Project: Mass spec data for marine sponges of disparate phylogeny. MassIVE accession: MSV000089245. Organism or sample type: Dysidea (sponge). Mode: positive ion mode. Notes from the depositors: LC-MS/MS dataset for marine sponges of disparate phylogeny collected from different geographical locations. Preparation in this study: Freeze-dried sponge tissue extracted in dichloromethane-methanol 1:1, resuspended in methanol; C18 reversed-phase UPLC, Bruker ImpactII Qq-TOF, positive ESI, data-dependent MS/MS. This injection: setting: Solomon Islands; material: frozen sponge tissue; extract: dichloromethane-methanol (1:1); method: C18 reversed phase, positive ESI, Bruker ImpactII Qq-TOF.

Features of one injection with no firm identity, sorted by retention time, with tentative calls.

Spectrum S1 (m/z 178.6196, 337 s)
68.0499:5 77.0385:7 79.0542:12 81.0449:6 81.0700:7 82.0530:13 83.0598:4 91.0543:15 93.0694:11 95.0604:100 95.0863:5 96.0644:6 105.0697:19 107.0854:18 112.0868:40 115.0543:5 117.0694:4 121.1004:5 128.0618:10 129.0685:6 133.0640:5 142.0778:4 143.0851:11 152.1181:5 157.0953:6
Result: No confident match or formula.

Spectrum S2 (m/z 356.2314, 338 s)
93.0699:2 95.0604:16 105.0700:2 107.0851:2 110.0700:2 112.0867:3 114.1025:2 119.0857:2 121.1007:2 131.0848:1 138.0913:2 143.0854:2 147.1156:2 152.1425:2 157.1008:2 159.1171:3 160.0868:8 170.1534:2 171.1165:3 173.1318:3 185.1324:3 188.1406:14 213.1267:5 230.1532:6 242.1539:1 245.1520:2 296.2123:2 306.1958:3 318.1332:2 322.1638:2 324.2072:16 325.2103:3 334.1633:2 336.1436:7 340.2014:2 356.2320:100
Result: Small ions: 173.1318 C13H17+, 171.1165 C13H15+, 159.1171 C12H15+, 157.1008 C12H13+, 152.1425 C10H18N+, 143.0854 C11H11+, 138.0913 C8H12NO+, 131.0848 C10H11+, 119.0857 C9H11+, 112.0867 C5H10N3+, 107.0851 C8H11+, 105.0700 C8H9+, 95.0604 C5H7N2+, 93.0699 C7H9+.

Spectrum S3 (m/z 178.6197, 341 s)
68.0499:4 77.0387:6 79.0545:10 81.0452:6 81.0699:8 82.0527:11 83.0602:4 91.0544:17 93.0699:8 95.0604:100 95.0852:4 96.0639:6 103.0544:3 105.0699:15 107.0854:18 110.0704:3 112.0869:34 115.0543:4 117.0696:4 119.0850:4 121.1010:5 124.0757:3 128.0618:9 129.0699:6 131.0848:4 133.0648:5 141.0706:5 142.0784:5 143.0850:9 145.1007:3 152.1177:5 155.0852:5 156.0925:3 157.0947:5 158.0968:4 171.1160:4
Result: Unassigned.

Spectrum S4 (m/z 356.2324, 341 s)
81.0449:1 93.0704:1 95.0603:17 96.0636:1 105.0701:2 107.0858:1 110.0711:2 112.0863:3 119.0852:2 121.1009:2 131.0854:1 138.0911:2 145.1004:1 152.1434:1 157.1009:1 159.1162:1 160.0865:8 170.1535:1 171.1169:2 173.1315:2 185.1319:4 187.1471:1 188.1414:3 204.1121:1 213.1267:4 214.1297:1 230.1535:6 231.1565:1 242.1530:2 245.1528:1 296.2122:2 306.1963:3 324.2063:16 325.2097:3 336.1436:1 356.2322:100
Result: Precursor loses CH4O to 324.2063, C2H4O2 to 296.2122. Small ions: 173.1315 C13H17+, 171.1169 C13H15+, 160.0865 C9H10N3+, 159.1162 C12H15+, 157.1009 C12H13+, 152.1434 C10H18N+, 145.1004 C11H13+, 138.0911 C8H12NO+, 131.0854 C10H11+, 119.0852 C9H11+, 112.0863 C5H10N3+, 110.0711 C5H8N3+, 107.0858 C8H11+, 105.0701 C8H9+, 95.0603 C5H7N2+, 93.0704 C7H9+, 81.0449 C4H5N2+. Tentative formulas, best first: C21H30N3O2+ (90% of fragment height).

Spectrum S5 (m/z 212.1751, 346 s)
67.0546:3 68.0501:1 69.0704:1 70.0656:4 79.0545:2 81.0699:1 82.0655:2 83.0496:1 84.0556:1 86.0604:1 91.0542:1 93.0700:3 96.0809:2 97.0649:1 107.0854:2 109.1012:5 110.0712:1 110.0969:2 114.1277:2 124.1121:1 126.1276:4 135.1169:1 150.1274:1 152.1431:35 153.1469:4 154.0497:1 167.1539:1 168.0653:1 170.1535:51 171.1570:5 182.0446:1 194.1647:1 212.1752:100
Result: Ion C11H22N3O+, likely [M+H]+ of C11H21N3O; structure open. (p = 0.76).
Chance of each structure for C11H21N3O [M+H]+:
  6-epi-monanchorin, CCCCCC1OC2CCC1NC(=N)N2: 41%
  5-pentyl-9-oxa-2,4-diazabicyclo[4.2.1]non-2-en-3-amine, CCCCCC1N=C(N)NC2CCC1O2: 13%
  not listed: 46%
Peak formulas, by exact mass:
  67.0546 C5H7+ (C6H15N3O lost)
  70.0656 C4H8N+ (C7H14N2O lost)
  93.0700 C7H9+ (C4H13N3O lost)
  96.0809 C6H10N+ (C5H12N2O lost)
  109.1012 C8H13+ (C3H9N3O lost)
  126.1276 C8H16N+ (C3H6N2O lost)
  152.1431 C10H18N+ (CH4N2O lost)
  170.1535 C10H20NO+ (CH2N2 lost)
  212.1752 C11H22N3O+ precursor

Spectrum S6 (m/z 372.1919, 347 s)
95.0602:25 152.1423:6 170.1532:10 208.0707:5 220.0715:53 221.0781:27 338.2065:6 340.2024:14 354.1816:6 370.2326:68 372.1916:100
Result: Small ions: 152.1423 C10H18N+, 95.0602 C5H7N2+.

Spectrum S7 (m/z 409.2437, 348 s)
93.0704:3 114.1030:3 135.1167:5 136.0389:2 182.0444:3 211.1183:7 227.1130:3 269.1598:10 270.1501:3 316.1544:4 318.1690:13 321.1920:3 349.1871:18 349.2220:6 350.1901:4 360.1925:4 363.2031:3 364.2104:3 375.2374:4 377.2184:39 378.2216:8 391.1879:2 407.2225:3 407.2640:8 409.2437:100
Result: Precursor loses CH4O to 377.2184, C2H4O2 to 349.2220. Small ions: 93.0704 C7H9+. Tentative formulas, best first: C20H33N4O5+ (78% of fragment height).

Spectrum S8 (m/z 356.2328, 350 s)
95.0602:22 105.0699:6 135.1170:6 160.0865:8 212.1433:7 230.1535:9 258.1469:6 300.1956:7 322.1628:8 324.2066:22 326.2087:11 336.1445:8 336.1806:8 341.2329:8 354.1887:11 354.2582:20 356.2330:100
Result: Tentative composition C21H30N3O2+. (p = 0.58).
Peak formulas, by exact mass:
  95.0602 C5H7N2+
  105.0699 C8H9+
  160.0865 C9H10N3+ (C12H20O2 lost)
  212.1433 C15H18N+ (C6H12N2O2 lost)
  230.1535 C15H20NO+ (C6H10N2O lost)
  300.1956 C19H26NO2+ (C2H4N2 lost)
  324.2066 C20H26N3O+ (CH4O lost)
  356.2330 C21H30N3O2+ precursor

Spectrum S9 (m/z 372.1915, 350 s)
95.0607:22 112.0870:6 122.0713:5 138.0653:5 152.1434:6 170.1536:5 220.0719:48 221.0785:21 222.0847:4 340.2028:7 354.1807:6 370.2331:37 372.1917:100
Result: Precursor loses H2O to 354.1807. Small ions: 170.1536 C10H20NO+, 152.1434 C10H18N+, 138.0653 C6H8N3O+, 95.0607 C5H7N2+.

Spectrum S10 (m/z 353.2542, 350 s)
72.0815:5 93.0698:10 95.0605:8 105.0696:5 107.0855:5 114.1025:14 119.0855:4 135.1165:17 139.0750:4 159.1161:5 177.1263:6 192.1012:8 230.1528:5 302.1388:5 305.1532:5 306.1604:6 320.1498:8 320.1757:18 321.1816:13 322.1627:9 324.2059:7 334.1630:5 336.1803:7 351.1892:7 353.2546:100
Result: Small ions: 159.1161 C12H15+, 119.0855 C9H11+, 107.0855 C8H11+, 105.0696 C8H9+, 95.0605 C5H7N2+, 93.0698 C7H9+.

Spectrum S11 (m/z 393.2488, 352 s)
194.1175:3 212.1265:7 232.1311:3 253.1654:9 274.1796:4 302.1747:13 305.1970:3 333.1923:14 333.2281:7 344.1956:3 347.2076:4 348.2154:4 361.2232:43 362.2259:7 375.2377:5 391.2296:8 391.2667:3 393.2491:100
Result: Ion C20H33N4O4+, likely [M+H]+ of C20H32N4O4; structure open. (p = 0.85).
Peak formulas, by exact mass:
  194.1175 C11H16NO2+ (C9H17N3O2 lost)
  212.1265 C9H16N4O2+•
  253.1654 C12H21N4O2+ (C8H12O2 lost)
  274.1796 C17H24NO2+ (C3H9N3O2 lost)
  302.1747 C18H24NO3+ (C2H9N3O lost)
  305.1970 C16H25N4O2+ (C4H8O2 lost)
  333.1923 C17H25N4O3+ (C3H8O lost)
  333.2281 C18H29N4O2+ (C2H4O2 lost)
  344.1956 C19H26N3O3+ (CH7NO lost)
  347.2076 C18H27N4O3+ (C2H6O lost)
  361.2232 C19H29N4O3+ (CH4O lost)
  375.2377 C20H31N4O3+ (H2O lost)
  393.2491 C20H33N4O4+ precursor

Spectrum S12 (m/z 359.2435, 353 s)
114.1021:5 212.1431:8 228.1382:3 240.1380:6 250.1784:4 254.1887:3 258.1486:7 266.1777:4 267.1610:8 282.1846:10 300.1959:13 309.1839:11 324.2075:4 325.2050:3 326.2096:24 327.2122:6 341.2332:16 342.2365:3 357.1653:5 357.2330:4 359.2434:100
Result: Tentative composition C20H31N4O2+. (p = 0.51).
Peak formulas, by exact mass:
  114.1021 C5H12N3+
  212.1431 C15H18N+ (C5H13N3O2 lost)
  228.1382 C15H18NO+ (C5H13N3O lost)
  240.1380 C16H18NO+ (C4H13N3O lost)
  250.1784 C13H22N4O+•
  254.1887 C18H24N+ (C2H7N3O2 lost)
  258.1486 C16H20NO2+ (C4H11N3 lost)
  266.1777 C18H22N2+•
  267.1610 C18H21NO+•
  282.1846 C19H24NO+ (CH7N3O lost)
  300.1959 C19H26NO2+ (CH5N3 lost)
  309.1839 C19H23N3O+•
  324.2075 C20H26N3O+ (H2O + NH3 lost)
  326.2096 C19H26N4O+•
  341.2332 C20H29N4O+ (H2O lost)
  359.2434 C20H31N4O2+ precursor

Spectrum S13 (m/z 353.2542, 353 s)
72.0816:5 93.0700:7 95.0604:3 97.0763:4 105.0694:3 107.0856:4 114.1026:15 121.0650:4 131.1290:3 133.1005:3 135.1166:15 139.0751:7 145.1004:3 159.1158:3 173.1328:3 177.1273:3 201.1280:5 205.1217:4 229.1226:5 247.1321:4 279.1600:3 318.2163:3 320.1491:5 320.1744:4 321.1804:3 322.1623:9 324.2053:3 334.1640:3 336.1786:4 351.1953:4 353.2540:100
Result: Precursor loses H2O + NH3 to 318.2163. Small ions: 159.1158 C12H15+, 145.1004 C11H13+, 133.1005 C10H13+, 131.1290 C5H15N4+, 121.0650 C8H9O+, 107.0856 C8H11+, 105.0694 C8H9+, 97.0763 C5H9N2+, 95.0604 C5H7N2+, 93.0700 C7H9+.

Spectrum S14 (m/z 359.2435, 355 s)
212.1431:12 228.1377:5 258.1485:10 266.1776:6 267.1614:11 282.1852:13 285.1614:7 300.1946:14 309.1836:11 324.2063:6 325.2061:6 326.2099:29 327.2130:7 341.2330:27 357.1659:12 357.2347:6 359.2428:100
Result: Tentative composition C20H31N4O2+. (p = 0.51).
Peak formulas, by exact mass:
  212.1431 C15H18N+ (C5H13N3O2 lost)
  228.1377 C15H18NO+ (C5H13N3O lost)
  258.1485 C16H20NO2+ (C4H11N3 lost)
  266.1776 C18H22N2+•
  267.1614 C18H21NO+•
  282.1852 C19H24NO+ (CH7N3O lost)
  300.1946 C19H26NO2+ (CH5N3 lost)
  309.1836 C19H23N3O+•
  324.2063 C20H26N3O+ (H2O + NH3 lost)
  326.2099 C19H26N4O+•
  341.2330 C20H29N4O+ (H2O lost)
  359.2428 C20H31N4O2+ precursor

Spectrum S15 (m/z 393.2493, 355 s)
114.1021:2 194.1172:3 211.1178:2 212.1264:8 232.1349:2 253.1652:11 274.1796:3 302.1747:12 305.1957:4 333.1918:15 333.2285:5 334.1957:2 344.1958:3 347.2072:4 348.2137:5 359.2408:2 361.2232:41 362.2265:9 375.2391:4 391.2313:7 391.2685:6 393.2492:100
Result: Ion C20H33N4O4+, likely [M+H]+ of C20H32N4O4; structure open. (p = 0.85).
Peak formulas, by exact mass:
  114.1021 C5H12N3+
  194.1172 C11H16NO2+ (C9H17N3O2 lost)
  211.1178 C9H15N4O2+ (C11H18O2 lost)
  212.1264 C9H16N4O2+•
  253.1652 C12H21N4O2+ (C8H12O2 lost)
  274.1796 C17H24NO2+ (C3H9N3O2 lost)
  302.1747 C18H24NO3+ (C2H9N3O lost)
  305.1957 C16H25N4O2+ (C4H8O2 lost)
  333.1918 C17H25N4O3+ (C3H8O lost)
  333.2285 C18H29N4O2+ (C2H4O2 lost)
  344.1958 C19H26N3O3+ (CH7NO lost)
  347.2072 C18H27N4O3+ (C2H6O lost)
  348.2137 C18H28N4O3+•
  361.2232 C19H29N4O3+ (CH4O lost)
  375.2391 C20H31N4O3+ (H2O lost)
  393.2492 C20H33N4O4+ precursor

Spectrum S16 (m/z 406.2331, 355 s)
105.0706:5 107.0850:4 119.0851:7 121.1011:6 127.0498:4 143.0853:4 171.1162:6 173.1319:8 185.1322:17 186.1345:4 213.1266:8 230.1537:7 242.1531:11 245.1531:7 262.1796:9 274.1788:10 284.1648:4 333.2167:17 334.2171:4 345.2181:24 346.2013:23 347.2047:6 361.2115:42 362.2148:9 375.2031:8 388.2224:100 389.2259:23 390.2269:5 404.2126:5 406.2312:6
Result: Tentative composition C21H32N3O5+. (p = 0.65).
Peak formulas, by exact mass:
  105.0706 C8H9+
  107.0850 C8H11+
  119.0851 C9H11+
  127.0498 C5H7N2O2+
  171.1162 C13H15+
  173.1319 C13H17+
  185.1322 C14H17+
  213.1266 C15H17O+ (C6H15N3O4 lost)
  230.1537 C15H20NO+ (C6H12N2O4 lost)
  242.1531 C16H20NO+ (C5H12N2O4 lost)
  245.1531 C16H21O2+ (C5H11N3O3 lost)
  262.1796 C16H24NO2+ (C5H8N2O3 lost)
  274.1788 C17H24NO2+ (C4H8N2O3 lost)
  333.2167 C19H29N2O3+ (C2H3NO2 lost)
  345.2181 C20H29N2O3+ (CH3NO2 lost)
  346.2013 C20H28NO4+ (CH4N2O lost)
  361.2115 C20H29N2O4+ (CH3NO lost)
  388.2224 C21H30N3O4+ (H2O lost)
  406.2312 C21H32N3O5+ precursor
